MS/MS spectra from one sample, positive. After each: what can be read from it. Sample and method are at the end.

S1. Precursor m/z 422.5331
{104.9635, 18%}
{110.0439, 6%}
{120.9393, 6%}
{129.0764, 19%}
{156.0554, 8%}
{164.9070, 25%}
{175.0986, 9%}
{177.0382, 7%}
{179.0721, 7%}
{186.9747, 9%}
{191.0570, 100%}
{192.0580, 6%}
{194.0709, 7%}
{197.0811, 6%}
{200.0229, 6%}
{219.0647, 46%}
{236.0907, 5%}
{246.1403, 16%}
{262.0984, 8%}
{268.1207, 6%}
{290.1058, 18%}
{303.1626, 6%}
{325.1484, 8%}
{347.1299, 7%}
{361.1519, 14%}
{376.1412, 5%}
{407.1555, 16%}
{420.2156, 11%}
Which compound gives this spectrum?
Likely inorganic or metal-containing ion. A better scan would help confirm this. Eluted at 13 s.

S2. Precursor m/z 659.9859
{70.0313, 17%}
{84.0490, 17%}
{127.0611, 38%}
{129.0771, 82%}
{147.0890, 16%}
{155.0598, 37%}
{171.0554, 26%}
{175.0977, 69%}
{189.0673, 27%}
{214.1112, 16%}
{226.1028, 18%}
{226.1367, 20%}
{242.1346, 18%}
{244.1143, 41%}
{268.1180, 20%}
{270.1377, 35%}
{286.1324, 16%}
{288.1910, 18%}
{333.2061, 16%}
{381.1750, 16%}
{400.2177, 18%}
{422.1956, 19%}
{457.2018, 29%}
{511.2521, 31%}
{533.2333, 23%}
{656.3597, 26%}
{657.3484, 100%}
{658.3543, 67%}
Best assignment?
No formula scored well. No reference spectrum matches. Eluted at 15 s.

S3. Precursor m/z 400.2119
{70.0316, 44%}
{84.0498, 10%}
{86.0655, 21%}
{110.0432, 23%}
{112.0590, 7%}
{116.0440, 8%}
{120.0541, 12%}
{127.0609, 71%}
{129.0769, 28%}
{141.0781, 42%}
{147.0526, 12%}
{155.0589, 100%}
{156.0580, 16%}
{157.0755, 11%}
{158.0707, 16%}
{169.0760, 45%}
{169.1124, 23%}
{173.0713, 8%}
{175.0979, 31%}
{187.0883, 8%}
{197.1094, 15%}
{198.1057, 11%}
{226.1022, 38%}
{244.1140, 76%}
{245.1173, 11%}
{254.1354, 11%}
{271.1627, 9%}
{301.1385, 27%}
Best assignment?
By mass alone: 158.0707 C9H8N3+, 157.0755 C10H9N2+. No formula scored well. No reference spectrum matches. Eluted at 29 s.

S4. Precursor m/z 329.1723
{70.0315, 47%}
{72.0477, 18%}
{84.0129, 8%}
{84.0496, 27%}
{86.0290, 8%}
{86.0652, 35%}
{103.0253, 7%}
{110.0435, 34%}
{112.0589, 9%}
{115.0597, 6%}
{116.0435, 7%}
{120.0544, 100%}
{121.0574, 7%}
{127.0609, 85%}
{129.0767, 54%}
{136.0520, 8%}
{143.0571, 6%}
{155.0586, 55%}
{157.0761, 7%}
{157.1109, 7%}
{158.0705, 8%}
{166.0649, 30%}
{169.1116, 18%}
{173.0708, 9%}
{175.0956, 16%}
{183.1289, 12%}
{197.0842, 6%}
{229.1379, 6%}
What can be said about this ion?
By mass alone: 158.0705 C9H8N3+, 157.0761 C10H9N2+. No formula scored well. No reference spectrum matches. Eluted at 30 s.

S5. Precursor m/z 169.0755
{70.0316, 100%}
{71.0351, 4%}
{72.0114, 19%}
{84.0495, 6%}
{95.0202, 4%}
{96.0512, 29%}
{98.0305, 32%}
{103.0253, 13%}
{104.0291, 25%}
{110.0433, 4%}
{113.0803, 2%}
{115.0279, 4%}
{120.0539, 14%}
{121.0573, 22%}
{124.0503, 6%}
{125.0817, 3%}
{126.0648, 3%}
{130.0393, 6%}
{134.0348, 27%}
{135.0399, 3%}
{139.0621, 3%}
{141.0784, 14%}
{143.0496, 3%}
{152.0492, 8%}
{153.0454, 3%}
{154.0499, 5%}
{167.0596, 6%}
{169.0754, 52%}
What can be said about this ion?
No formula scored well. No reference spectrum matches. Eluted at 32 s.

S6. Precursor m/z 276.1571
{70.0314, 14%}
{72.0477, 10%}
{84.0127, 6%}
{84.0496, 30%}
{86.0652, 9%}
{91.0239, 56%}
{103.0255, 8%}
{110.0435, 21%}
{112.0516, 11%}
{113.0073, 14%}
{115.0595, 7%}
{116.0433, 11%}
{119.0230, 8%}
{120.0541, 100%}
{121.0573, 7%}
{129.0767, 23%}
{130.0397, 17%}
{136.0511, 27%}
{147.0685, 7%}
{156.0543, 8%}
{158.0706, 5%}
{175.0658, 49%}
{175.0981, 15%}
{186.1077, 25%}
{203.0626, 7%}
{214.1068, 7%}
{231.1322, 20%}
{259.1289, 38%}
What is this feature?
Neutral losses: NH3 to 259.1289. No formula scored well. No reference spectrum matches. Eluted at 39 s.

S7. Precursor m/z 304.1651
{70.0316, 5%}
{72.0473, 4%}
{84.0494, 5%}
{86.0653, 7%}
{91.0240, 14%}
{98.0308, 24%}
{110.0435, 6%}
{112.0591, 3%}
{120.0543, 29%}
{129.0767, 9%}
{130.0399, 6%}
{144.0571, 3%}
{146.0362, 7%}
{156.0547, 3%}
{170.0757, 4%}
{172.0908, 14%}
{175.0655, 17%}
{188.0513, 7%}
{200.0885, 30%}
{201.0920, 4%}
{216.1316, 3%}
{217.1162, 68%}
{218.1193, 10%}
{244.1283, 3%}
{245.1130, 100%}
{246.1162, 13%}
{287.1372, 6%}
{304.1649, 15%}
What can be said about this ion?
Likely magnesium adduct ion: MgC14H29O3Cl+. Eluted at 44 s.

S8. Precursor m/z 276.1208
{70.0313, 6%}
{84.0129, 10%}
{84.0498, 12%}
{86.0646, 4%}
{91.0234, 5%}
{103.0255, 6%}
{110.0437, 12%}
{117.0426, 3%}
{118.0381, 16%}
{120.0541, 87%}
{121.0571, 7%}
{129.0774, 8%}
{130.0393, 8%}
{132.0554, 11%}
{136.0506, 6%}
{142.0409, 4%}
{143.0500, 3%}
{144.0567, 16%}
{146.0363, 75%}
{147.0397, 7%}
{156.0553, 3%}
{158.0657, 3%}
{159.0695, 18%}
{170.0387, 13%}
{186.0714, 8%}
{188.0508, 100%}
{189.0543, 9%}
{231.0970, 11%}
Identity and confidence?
By mass alone: 132.0554 C7H6N3+, 130.0393 C7H4N3+. No formula scored well. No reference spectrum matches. Eluted at 63 s.

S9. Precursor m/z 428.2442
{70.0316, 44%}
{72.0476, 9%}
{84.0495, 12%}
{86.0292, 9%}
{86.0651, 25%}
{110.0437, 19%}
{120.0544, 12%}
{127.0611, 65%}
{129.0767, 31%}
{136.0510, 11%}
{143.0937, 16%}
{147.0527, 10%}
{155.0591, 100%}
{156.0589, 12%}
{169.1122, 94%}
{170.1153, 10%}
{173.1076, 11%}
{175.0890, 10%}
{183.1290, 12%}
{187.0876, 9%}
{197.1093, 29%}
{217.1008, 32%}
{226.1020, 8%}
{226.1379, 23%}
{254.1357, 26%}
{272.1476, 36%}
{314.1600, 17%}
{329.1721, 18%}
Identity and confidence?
By mass alone: 173.1076 C11H13N2+. No formula scored well. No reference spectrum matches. Eluted at 74 s.

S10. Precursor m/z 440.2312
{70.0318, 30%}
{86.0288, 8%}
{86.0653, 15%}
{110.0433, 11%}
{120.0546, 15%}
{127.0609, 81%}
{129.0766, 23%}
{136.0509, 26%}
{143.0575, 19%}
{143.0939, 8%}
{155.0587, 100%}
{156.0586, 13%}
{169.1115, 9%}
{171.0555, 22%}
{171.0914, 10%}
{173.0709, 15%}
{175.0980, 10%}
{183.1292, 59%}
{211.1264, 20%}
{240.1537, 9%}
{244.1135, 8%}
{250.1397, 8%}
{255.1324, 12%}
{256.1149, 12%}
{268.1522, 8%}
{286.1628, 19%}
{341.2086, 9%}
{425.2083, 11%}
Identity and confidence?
By mass alone: 171.0914 C11H11N2+. No formula scored well. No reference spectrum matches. Eluted at 77 s.

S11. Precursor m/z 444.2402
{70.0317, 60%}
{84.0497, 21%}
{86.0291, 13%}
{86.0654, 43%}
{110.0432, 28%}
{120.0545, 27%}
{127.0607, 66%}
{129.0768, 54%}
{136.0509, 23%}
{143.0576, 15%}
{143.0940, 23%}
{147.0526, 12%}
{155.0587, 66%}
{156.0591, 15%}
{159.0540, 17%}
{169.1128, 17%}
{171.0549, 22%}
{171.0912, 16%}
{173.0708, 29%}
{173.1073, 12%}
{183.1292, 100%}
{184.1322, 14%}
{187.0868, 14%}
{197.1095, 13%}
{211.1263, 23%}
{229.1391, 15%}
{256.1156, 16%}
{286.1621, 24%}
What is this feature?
By mass alone: 173.1073 C11H13N2+, 171.0912 C11H11N2+. No formula scored well. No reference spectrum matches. Eluted at 80 s.

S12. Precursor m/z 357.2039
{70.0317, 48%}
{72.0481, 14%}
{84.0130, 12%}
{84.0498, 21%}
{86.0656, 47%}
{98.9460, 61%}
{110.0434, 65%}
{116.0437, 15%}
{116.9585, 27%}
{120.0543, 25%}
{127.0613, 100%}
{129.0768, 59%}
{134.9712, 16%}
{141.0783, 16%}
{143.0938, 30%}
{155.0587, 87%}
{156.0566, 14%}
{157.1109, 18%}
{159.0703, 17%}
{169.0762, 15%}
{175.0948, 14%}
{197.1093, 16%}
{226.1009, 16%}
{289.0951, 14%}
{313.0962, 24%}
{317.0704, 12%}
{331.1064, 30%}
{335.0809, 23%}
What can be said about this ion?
No formula scored well. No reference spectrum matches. Eluted at 96 s.

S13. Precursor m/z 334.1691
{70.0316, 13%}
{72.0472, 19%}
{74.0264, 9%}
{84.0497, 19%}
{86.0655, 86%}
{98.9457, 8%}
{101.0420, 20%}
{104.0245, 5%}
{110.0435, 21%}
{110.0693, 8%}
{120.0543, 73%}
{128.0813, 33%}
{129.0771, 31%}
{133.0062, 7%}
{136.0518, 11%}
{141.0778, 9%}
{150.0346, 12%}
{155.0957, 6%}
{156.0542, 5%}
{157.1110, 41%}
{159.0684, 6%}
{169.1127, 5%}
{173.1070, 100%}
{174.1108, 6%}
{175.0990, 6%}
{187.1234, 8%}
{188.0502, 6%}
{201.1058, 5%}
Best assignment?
By mass alone: 173.1070 C11H13N2+, 128.0813 C5H10N3O+. No formula scored well. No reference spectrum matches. Eluted at 106 s.

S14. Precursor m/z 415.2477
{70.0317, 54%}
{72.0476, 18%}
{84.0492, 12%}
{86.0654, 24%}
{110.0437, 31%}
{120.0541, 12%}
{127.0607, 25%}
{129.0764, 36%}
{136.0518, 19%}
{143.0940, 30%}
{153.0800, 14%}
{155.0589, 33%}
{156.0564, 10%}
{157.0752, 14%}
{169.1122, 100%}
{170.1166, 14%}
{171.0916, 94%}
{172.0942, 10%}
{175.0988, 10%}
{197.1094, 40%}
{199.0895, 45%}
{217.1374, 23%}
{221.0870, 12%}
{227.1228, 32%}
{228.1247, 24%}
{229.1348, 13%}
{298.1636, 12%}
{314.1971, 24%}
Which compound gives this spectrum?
By mass alone: 171.0916 C11H11N2+. No formula scored well. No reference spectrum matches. Eluted at 120 s.

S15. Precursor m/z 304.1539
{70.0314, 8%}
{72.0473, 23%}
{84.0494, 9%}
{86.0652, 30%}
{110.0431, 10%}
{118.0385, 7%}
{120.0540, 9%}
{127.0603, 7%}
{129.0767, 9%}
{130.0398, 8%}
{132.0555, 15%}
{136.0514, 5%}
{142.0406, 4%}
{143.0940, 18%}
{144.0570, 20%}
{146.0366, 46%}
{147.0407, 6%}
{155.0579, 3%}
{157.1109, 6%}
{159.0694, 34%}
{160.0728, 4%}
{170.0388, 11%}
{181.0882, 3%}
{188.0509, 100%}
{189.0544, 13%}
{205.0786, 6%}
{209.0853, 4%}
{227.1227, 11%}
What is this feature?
By mass alone: 132.0555 C7H6N3+, 130.0398 C7H4N3+. No formula scored well. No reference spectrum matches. Eluted at 125 s.

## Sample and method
Sample origin: Paenibacillus
Instrument: impact HD
Study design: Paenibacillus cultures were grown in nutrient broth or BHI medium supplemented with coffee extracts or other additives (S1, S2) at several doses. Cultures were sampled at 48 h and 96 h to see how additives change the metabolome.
Run details: time: 48 h; medium: Nutrient Broth; material: bacterial culture extract
Title: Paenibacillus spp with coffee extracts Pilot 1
Keywords: Paenibacillus, Coffee
